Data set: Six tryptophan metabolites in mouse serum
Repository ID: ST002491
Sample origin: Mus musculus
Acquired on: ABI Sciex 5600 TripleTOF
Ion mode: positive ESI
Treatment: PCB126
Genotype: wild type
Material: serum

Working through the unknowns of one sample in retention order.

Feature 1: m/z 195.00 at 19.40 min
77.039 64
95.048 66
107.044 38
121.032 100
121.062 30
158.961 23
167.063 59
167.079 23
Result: Likely inorganic or metal-containing ion. A better scan would help confirm this.

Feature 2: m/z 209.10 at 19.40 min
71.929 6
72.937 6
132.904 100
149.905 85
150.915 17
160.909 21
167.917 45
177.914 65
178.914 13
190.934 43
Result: Likely inorganic or metal-containing ion.

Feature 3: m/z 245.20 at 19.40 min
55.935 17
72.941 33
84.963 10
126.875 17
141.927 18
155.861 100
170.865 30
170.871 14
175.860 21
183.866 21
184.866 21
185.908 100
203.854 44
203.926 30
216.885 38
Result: Likely inorganic or metal-containing ion. A better scan would help confirm this.
